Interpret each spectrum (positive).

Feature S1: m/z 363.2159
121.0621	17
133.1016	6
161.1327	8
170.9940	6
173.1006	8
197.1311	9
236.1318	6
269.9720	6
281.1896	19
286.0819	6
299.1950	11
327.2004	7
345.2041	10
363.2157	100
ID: C21H31O5+; most likely C21H30O5 as [M+H]+. No structure assigned. tR 163 s.

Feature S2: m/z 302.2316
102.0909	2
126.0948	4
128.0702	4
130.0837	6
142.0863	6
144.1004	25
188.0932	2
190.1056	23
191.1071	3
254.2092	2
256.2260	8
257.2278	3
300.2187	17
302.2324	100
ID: Tentative composition C16H32NO4+. A better scan would help confirm this. Confidence 0.71. tR 170 s.
Annotated peaks: 102.0909: C5H12NO+ | 128.0702: C6H10NO2+ | 142.0863: C7H12NO2+ | 144.1004: C7H14NO2+ | 190.1056: C8H16NO4+ | 254.2092: C15H28NO2+ (CH4O2 lost) | 256.2260: C15H30NO2+ (CH2O2 lost) | 302.2324: C16H32NO4+ precursor

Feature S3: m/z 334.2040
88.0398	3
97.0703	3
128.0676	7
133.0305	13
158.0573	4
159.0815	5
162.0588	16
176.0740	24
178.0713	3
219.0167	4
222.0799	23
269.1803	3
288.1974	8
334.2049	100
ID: Tentative composition C16H32NO4S+. Confidence 0.59. tR 175 s.
Annotated peaks: 88.0398: C3H6NO2+ | 133.0305: C5H9O2S+ | 162.0588: C6H12NO2S+ | 176.0740: C7H14NO2S+ | 222.0799: C8H16NO4S+ | 288.1974: C15H30NO2S+ (CH2O2 lost) | 334.2049: C16H32NO4S+ precursor

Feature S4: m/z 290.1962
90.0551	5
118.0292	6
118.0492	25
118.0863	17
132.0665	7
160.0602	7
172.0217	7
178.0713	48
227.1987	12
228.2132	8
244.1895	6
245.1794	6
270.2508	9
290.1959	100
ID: C14H28NO5+; most likely C14H27NO5 as [M+H]+. No structure assigned. Confidence 0.79. tR 159 s.
Annotated peaks: 90.0551: C3H8NO2+ | 118.0292: C7H4NO+ | 118.0492: C4H8NO3+ | 118.0863: C5H12NO2+ | 160.0602: C6H10NO4+ | 178.0713: C6H12NO5+ | 244.1895: C13H26NO3+ (CH2O2 lost) | 290.1959: C14H28NO5+ precursor
Chance of each structure for C14H27NO5 [M+H]+: ditert-butyl (2S)-2-(2-hydroxyethylamino)butanedioate, CC(C)(C)OC(=O)CC(NCCO)C(=O)OC(C)(C)C (0.19) | CC(O)N(CC(=O)OC(C)(C)C)CC(=O)OC(C)(C)C (0.04) | CC(C)(C)OC(=O)CN(CCO)CC(=O)OC(C)(C)C (0.04) | something else (0.73)

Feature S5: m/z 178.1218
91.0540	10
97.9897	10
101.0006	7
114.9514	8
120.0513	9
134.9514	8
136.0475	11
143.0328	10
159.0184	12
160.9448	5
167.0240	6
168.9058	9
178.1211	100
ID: Tentative composition C11H16NO+. tR 180 s.

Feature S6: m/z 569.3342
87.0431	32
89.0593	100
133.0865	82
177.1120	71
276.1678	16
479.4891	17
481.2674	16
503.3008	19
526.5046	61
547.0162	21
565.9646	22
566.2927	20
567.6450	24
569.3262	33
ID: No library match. No formula scored well. Fragments with one fitting formula: 89.0593 C4H9O2+, 87.0431 C4H7O2+. tR 151 s.

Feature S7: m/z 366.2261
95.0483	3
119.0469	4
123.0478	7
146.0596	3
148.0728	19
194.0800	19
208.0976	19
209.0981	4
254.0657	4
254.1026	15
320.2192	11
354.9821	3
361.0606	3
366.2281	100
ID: Tentative composition C20H32NO5+. Confidence 0.88. tR 168 s.
Annotated peaks: 95.0483: C6H7O+ | 146.0596: C9H8NO+ | 194.0800: C10H12NO3+ | 208.0976: C11H14NO3+ | 254.1026: C12H16NO5+ | 320.2192: C19H30NO3+ (CH2O2 lost) | 366.2281: C20H32NO5+ precursor

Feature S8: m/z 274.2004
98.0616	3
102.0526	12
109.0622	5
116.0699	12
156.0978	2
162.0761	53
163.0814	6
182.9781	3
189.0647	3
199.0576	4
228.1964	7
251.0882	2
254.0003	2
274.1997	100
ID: C14H28NO4+; most likely C14H27NO4 as [M+H]+. No structure assigned. A better scan would help confirm this. Confidence 0.72. tR 163 s.
Annotated peaks: 116.0699: C5H10NO2+ | 162.0761: C6H12NO4+ | 228.1964: C13H26NO2+ (CH2O2 lost) | 274.1997: C14H28NO4+ precursor

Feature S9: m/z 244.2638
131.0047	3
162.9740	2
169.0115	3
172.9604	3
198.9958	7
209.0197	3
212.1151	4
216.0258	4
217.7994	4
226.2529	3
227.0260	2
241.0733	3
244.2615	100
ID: Tentative composition C15H34NO+. A better scan would help confirm this. tR 195 s.

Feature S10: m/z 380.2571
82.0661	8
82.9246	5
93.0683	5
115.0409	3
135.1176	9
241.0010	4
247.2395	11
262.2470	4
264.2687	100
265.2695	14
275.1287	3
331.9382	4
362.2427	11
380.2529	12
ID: Ion formula C18H39NO5P+; adduct and structure open. Some main peaks are unassigned, so the spectrum may be mixed. tR 218 s.

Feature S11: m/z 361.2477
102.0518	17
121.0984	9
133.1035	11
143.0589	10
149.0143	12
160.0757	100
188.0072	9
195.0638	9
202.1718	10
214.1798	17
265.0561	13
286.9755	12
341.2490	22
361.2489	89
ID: Tentative composition C21H33N2O3+. Confidence 0.67. tR 174 s.
Annotated peaks: 143.0589: C9H7N2+ | 160.0757: C10H10NO+ | 202.1718: C15H22+• | 214.1798: C12H24NO2+ | 361.2489: C21H33N2O3+ precursor

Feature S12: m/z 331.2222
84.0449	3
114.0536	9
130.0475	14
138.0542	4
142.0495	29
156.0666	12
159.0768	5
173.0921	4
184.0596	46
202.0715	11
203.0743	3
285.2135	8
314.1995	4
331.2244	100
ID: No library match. No formula scored well. Fragments with one fitting formula: 142.0495 C6H8NO3+, 84.0449 C4H6NO+. tR 160 s.

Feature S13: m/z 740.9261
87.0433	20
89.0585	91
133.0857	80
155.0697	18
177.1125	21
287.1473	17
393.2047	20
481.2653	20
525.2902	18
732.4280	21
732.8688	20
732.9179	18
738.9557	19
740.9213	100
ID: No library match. No formula scored well. Fragments with one fitting formula: 89.0585 C4H9O2+, 87.0433 C4H7O2+. tR 147 s.

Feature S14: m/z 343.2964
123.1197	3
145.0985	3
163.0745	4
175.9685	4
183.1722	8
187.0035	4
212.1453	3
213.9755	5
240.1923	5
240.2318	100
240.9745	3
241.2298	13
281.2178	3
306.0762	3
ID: Ion formula C19H39N2O3+; adduct and structure open. Class: Carboxylic acids and derivatives. A better scan would help confirm this. Confidence 0.98. tR 185 s.
Annotated peaks: 163.0745: C10H11O2+ | 240.2318: C15H30NO+

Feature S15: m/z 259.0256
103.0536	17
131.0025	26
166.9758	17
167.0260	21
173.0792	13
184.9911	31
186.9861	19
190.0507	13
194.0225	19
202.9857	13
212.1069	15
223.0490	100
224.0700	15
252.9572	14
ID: Reads as iron adduct ion (FeC9H15O5+). A better scan would help confirm this. Confidence 0.70. tR 182 s.

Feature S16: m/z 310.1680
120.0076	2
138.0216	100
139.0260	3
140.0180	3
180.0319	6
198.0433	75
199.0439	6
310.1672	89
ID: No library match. Ranked ion formulas (unconfirmed): C16H25ClN3O+ (score 0.28, explains 59%); C13H28NO5S+ (score 0.27, explains 68%). tR 162 s.

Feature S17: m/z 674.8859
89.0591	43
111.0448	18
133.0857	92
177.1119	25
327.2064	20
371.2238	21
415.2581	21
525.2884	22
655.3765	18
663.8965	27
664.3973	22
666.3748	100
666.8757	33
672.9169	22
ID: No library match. No formula scored well. Fragments with one fitting formula: 111.0448 C6H7O2+, 89.0591 C4H9O2+. tR 145 s.

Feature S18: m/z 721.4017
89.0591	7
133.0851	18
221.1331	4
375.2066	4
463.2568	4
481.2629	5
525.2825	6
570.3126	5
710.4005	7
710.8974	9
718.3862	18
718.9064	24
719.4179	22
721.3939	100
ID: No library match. No formula scored well. Fragments with one fitting formula: 89.0591 C4H9O2+. tR 145 s.

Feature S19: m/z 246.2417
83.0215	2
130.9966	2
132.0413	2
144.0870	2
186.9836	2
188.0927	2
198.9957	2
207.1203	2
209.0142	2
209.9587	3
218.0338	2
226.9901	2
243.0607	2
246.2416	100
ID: Tentative composition C14H32NO2+. A better scan would help confirm this. tR 165 s.

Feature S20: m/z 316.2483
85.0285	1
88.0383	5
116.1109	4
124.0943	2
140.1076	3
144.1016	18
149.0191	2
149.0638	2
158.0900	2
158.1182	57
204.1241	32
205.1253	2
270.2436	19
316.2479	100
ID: Tentative composition C17H34NO4+. A better scan would help confirm this. tR 177 s.

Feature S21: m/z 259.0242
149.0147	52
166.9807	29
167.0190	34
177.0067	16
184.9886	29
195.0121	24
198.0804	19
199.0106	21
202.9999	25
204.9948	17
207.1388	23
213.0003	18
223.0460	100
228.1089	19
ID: Tentative composition C11H7ClF3N2+. tR 225 s.

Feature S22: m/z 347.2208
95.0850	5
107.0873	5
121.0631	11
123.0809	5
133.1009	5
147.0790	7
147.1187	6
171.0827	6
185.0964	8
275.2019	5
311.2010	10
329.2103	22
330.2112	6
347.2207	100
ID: C21H31O4+; most likely C21H30O4 as [M+H]+. No structure assigned. tR 171 s.

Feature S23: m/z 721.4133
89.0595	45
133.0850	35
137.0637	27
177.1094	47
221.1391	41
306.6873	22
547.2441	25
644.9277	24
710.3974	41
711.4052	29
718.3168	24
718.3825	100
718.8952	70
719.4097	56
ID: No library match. No formula scored well. Fragments with one fitting formula: 89.0595 C4H9O2+. tR 148 s.

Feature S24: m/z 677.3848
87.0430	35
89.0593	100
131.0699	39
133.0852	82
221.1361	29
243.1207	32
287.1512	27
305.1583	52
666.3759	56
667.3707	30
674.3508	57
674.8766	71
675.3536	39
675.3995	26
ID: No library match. No formula scored well. Fragments with one fitting formula: 89.0593 C4H9O2+, 87.0430 C4H7O2+. tR 146 s.

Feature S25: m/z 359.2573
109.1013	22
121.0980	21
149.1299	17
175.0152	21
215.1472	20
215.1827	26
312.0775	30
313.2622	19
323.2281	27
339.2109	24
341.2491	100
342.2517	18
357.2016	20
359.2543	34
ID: Ion formula C23H35O3+; adduct and structure open. Some main peaks are unassigned, so the spectrum may be mixed. tR 210 s.

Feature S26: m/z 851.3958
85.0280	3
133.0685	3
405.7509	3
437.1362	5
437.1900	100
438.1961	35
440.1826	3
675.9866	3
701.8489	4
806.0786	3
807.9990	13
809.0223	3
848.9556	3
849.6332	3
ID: Tentative composition C48H60NaO12+. Confidence 0.79. tR 217 s.

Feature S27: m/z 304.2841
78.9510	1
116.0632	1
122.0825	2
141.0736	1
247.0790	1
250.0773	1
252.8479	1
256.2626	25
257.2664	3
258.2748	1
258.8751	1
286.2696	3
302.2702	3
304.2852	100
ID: Tentative composition C17H38NO3+. A better scan would help confirm this. Confidence 0.82. tR 204 s.
Annotated peaks: 256.2626: C16H34NO+ (CH4O2 lost) | 304.2852: C17H38NO3+ precursor

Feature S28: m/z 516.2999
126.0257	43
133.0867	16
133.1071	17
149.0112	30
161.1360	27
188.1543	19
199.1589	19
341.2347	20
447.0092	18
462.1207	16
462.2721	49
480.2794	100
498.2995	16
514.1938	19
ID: Tentative composition C26H46NO7S+. tR 152 s.

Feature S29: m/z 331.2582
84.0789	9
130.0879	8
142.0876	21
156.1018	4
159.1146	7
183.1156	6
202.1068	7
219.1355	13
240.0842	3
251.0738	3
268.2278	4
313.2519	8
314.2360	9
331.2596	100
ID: Ion formula C17H35N2O4+; adduct and structure open. A better scan would help confirm this. tR 147 s.

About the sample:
Source: Mus musculus
Instrument: maXis
Sample: health: autism spectrum disorder model
Study: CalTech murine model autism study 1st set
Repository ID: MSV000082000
